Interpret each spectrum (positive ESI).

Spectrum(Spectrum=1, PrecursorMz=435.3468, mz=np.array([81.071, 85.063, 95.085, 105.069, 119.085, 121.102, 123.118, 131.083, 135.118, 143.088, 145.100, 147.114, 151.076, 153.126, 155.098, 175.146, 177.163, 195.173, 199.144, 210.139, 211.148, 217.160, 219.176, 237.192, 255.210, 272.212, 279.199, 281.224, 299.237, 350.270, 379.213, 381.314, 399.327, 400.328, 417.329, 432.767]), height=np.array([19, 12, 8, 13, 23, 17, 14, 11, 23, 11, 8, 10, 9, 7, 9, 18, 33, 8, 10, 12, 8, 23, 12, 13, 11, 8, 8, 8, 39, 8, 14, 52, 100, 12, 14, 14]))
Composition C27H47O4+; not identified further. Elutes at 229 s.

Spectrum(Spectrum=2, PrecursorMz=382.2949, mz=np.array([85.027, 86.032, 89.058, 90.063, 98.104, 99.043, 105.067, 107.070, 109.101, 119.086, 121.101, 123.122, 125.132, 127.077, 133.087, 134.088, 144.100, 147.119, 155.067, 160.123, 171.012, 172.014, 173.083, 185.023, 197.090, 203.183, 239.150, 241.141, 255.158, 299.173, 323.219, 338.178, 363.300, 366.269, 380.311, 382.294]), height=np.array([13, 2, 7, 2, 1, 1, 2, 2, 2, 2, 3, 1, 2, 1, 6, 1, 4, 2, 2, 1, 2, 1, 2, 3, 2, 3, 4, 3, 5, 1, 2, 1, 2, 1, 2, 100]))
Best ion formula, uncertain: C22H40NO4+. Elutes at 241 s.

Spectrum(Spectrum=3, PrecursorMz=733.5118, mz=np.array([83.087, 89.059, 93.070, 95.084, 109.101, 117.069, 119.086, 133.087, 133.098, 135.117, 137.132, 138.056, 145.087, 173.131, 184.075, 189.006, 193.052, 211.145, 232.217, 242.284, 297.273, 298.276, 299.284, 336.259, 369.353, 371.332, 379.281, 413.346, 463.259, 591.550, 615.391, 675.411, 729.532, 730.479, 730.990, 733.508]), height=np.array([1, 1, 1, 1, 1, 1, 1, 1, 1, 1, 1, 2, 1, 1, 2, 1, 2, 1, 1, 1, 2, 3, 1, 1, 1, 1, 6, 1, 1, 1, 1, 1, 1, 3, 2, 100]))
Low-mass fragments fit 173.131 C13H17+, 137.132 C10H17+, 117.069 C9H9+, 109.101 C8H13+, 93.070 C7H9+, 89.059 C4H9O2+. Elutes at 352 s.

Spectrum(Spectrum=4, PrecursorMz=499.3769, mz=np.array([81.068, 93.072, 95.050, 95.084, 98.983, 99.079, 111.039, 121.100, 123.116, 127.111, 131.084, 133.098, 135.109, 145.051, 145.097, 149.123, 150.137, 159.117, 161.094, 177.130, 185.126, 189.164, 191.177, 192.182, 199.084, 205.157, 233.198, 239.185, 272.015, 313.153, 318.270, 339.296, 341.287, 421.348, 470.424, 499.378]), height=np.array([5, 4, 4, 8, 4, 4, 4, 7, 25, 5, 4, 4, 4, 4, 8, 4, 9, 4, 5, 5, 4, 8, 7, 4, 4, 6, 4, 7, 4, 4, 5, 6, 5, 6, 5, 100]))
Best ion formula, uncertain: C32H51O4+. Elutes at 388 s.

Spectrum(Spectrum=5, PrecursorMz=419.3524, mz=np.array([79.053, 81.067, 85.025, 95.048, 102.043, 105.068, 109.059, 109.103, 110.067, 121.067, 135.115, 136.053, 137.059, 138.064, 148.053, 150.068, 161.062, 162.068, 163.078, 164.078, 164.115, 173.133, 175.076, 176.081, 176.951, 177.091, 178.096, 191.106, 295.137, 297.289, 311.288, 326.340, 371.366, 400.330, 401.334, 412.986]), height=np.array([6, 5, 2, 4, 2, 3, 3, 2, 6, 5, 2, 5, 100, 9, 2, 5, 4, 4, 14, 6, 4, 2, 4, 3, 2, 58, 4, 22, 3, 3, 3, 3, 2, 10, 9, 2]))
Best ion formula, uncertain: C27H47O3+. Another ion of the same compound would help confirm this. Elutes at 388 s.
Peaks:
  m/z 95.048 C6H7O+
  m/z 137.059 C8H9O2+
  m/z 177.091 C11H13O2+
  m/z 191.106 C12H15O2+

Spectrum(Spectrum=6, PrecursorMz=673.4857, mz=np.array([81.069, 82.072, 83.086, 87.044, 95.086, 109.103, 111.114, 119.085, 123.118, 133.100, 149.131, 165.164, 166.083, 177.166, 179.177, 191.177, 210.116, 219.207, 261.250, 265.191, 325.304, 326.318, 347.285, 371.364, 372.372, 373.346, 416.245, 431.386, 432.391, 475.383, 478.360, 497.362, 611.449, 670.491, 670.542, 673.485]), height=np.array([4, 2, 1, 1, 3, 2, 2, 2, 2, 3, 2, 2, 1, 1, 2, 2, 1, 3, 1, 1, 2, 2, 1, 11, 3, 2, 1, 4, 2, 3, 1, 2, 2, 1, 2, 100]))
Low-mass fragments fit 165.164 C12H21+, 119.085 C9H11+, 95.086 C7H11+, 87.044 C4H7O2+, 83.086 C6H11+. Elutes at 401 s.

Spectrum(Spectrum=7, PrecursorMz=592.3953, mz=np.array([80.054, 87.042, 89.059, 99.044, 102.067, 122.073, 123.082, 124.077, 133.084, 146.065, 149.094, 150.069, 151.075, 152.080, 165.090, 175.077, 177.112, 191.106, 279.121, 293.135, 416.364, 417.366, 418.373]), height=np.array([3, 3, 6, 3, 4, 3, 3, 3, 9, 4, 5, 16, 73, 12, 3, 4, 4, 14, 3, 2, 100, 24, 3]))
Neutral losses: C6H8O6 to 416.364. Low-mass fragments fit 89.059 C4H9O2+. Elutes at 402 s.

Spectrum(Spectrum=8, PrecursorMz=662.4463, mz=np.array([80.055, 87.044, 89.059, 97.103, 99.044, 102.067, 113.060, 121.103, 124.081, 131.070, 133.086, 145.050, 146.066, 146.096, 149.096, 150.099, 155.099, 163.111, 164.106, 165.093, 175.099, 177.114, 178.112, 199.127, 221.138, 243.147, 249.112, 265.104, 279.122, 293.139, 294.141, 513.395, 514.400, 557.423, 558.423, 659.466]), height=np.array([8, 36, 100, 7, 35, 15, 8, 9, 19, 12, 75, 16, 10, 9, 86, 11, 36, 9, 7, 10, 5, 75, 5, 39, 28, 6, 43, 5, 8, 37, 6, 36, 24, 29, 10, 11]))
Low-mass fragments fit 149.096 C10H13O+, 146.096 C10H12N+, 133.086 C6H13O3+, 113.060 C6H9O2+, 99.044 C5H7O2+, 89.059 C4H9O2+, 87.044 C4H7O2+. Commonly read as 133.086 (polyethylene glycol unit), 89.059 (polyethylene glycol unit), though other structures fit. Elutes at 423 s.

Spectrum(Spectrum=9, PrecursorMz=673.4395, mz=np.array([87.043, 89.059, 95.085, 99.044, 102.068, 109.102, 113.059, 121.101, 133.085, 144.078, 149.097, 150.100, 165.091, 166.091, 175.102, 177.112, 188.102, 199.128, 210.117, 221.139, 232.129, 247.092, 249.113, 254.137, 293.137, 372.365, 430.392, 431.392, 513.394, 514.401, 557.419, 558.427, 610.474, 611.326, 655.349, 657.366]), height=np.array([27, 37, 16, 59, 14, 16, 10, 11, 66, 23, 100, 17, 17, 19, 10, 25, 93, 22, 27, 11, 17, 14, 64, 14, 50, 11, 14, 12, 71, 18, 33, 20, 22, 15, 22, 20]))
Low-mass fragments fit 165.091 C10H13O2+, 121.101 C9H13+, 99.044 C5H7O2+, 95.085 C7H11+, 89.059 C4H9O2+. Commonly read as 89.059 (polyethylene glycol unit), though other structures fit. Elutes at 423 s.

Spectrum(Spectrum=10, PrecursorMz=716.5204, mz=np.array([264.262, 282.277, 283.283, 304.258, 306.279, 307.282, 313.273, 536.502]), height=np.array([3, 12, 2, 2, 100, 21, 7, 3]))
Ion C39H75NO8P+, likely [M+H]+ of C39H74NO8P; structure open. Elutes at 430 s.
Peaks:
  m/z 282.277 C18H36NO+
  m/z 306.279 C20H36NO+
  m/z 313.273 C19H37O3+
Ranked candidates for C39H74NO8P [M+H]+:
  LNAPE 16:0/N-18:2, CCCCCC=CCC=CCCCCCCCC(=O)NCCOP(=O)(O)OCC(O)COC(=O)CCCCCCCCCCCCCCC 30%
  CCCCCC=CCC=CCCCCCCCC(=O)NCCOP(=O)(O)OCC(COCCCCCCCCCCCCCC)OC(C)=O 8%
  CCCCCC=CCC=CCCCCCCCC(=O)NCCOP(=O)(O)OCC(COCCCCCCCCCCC(C)C)OC(=O)CC 4%
  none of these 58%

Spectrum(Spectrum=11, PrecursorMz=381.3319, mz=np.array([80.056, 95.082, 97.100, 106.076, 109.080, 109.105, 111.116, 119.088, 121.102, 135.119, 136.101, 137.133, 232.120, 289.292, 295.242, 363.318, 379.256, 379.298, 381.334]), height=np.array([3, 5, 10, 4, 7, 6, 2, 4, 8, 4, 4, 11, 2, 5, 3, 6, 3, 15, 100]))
Best ion formula, uncertain: C22H46NaO3+. Another ion of the same compound would help confirm this. Elutes at 449 s.

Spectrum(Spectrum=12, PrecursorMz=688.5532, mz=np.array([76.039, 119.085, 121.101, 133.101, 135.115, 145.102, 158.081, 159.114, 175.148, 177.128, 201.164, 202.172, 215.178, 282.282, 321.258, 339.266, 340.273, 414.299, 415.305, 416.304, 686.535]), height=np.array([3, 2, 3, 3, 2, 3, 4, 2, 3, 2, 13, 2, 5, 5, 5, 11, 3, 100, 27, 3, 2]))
Tentatively CCCCCCCCCCCCCCCC(=O)OC1CCC2(C)C(CCC3C2CC(O)C2(C)C(C(C)CCC(=O)NCC(=O)O)CCC32)C1 or a related isomer (C42H73NO6, [M+H]+). Elutes at 483 s.
Peaks:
  m/z 201.164 C15H21+
  m/z 215.178 C16H23+
  m/z 321.258 C24H33+
  m/z 339.266 C24H35O+
  m/z 414.299 C26H40NO3+
Ranked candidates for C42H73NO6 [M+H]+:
  CCCCCCCCCCCCCCCC(=O)OC1CCC2(C)C(CCC3C2CC(O)C2(C)C(C(C)CCC(=O)NCC(=O)O)CCC32)C1 38%
  CCCCCCCCCCCCCCCC(=O)OC1CC2C(CCC3CC(O)CCC32C)C2CCC(C(C)CCC(=O)NCC(=O)O)C12C (in silico) 7%
  CCCCCCCCCCCCCCCC(=O)OC1CC2CC(O)CCC2(C)C2CCC3(C)C(C(C)CCC(=O)NCC(=O)O)CCC3C12 (in silico) 3%
  none of these 52%

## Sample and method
Species: Homo sapiens
Mass spectrometer: maXis
Extract: 90% ethanol
Material: feces (swab extract)
Study: AMG 500 09202016
